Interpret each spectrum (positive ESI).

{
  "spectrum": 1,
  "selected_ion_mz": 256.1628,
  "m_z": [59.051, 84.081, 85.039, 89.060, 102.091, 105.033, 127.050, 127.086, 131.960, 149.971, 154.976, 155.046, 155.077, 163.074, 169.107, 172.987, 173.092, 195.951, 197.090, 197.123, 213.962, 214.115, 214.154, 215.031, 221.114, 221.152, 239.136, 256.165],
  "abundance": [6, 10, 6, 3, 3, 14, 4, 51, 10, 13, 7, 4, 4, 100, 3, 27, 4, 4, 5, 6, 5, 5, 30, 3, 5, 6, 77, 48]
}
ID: Best ion formula, uncertain: C12H22N3O3+. (p = 0.87). Retention 745 s.
Annotated peaks: 59.051 C3H7O+; 84.081 C5H10N+; 85.039 C3H5N2O+; 105.033 C7H5O+; 127.086 C6H11N2O+; 163.074 C10H11O2+; 173.092 C7H13N2O3+; 197.090 C9H13N2O3+; 214.154 C10H20N3O2+; 239.136 C12H19N2O3+; 256.165 precursor

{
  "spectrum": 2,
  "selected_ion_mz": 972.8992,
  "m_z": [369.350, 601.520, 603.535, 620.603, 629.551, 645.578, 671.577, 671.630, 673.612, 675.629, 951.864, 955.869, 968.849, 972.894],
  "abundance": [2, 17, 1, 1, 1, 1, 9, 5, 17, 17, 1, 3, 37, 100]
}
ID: Best ion formula, uncertain: C62H118NO6+. (p = 0.79). Retention 680 s.
Annotated peaks: 369.350 C27H45+; 601.520 C39H69O4+; 671.630 C45H83O3+; 673.612 C44H81O4+; 675.629 C44H83O4+; 955.869 C62H115O6+; 972.894 precursor

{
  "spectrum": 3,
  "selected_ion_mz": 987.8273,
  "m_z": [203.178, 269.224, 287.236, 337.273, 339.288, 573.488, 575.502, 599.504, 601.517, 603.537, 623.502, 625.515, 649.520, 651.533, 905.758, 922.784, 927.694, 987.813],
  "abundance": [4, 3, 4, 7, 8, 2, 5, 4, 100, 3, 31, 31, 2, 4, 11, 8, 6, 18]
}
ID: Best ion formula, uncertain: C63H112NaO6+. Retention 614 s.

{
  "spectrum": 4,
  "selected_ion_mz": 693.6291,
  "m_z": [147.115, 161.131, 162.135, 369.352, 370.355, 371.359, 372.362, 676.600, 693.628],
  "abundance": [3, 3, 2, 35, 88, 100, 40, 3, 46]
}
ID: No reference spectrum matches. Formula candidates: C46H81N2O2+ (score 0.30, explains 96%). Retention 638 s.

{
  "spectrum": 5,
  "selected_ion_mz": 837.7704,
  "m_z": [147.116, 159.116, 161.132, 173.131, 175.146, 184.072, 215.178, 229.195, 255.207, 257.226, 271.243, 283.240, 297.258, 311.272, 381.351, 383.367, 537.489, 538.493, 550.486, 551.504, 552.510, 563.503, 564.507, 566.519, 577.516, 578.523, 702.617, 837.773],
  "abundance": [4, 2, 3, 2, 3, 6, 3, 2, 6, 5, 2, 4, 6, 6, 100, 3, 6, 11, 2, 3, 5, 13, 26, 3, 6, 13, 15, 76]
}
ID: Best ion formula, uncertain: C56H101O4+. (p = 0.58). Retention 633 s.
Annotated peaks: 257.226 C19H29+; 297.258 C22H33+; 311.272 C23H35+; 381.351 C28H45+; 537.489 C34H65O4+; 563.503 C36H67O4+; 577.516 C37H69O4+; 837.773 precursor

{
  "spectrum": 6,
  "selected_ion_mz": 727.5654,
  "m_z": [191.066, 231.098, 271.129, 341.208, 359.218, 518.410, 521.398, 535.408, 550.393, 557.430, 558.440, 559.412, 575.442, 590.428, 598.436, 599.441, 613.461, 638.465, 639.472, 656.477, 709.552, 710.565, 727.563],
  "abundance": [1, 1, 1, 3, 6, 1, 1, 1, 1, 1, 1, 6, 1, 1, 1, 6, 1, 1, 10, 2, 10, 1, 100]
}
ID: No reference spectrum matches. Formula candidates: C47H76NaO4+ (score 0.22, explains 100%). Precursor loses H2O to 709.552. Retention 725 s.

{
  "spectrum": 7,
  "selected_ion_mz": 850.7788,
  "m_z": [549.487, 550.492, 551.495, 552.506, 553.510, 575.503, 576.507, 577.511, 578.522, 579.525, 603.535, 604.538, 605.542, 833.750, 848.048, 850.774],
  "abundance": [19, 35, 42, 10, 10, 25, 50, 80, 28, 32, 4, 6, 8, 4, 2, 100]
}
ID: Composition C53H102NO6+; not identified further. The selected precursor is its M+2 isotope peak. (p = 0.92). Retention 625 s.

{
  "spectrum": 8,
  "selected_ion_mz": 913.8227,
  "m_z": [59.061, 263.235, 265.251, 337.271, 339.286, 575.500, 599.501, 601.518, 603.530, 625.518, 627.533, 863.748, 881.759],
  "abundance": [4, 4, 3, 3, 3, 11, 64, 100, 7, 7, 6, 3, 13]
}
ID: Likely formula C59H108O6 ([M+H]+, ion C59H109O6+). (p = 0.81). Retention 617 s.
Annotated peaks: 575.500 C37H67O4+; 599.501 C39H67O4+; 601.518 C39H69O4+; 603.530 C39H71O4+; 627.533 C41H71O4+

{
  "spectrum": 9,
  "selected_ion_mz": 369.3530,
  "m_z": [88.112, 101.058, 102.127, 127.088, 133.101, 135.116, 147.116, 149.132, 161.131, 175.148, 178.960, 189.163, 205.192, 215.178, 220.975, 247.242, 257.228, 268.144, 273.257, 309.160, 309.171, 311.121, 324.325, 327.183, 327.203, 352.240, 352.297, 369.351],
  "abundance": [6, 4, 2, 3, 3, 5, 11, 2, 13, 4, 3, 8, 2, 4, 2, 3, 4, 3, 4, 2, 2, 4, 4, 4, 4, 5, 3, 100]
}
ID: Best ion formula, uncertain: C27H45+. (p = 0.84). Retention 916 s.
Annotated peaks: 133.101 C10H13+; 135.116 C10H15+; 147.116 C11H15+; 149.132 C11H17+; 161.131 C12H17+; 175.148 C13H19+; 189.163 C14H21+; 215.178 C16H23+; 247.242 C18H31+; 257.228 C19H29+; 273.257 C20H33+; 369.351 precursor

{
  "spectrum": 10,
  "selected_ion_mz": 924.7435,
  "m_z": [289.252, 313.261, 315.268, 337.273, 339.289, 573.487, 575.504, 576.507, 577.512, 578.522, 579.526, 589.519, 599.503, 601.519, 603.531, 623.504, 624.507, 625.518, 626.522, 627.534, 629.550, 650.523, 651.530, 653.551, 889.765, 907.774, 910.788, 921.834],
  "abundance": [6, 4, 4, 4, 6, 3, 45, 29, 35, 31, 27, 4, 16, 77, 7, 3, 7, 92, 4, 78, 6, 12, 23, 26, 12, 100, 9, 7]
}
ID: Best ion formula, uncertain: C56H103KNO6+. Another ion of the same compound would help confirm this. (p = 0.56). Retention 620 s.
Annotated peaks: 289.252 C20H33O+; 315.268 C22H35O+; 339.289 C21H39O3+; 575.504 C37H67O4+; 576.507 C35H71KNO2+; 578.522 C35H73KNO2+; 579.526 C39H72K+; 599.503 C39H67O4+; 601.519 C39H69O4+; 624.507 C39H71KNO2+; 627.534 C41H71O4+; 629.550 C41H73O4+; 650.523 C41H73KNO2+; 651.530 C38H76KO5+

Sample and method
Sample origin: Mus musculus
Study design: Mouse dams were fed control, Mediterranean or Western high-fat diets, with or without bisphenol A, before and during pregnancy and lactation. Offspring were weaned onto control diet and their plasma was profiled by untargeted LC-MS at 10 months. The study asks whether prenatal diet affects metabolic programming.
Sample metadata: time: 10 months; material: plasma; treatment: maternal control diet plus BPA
Study: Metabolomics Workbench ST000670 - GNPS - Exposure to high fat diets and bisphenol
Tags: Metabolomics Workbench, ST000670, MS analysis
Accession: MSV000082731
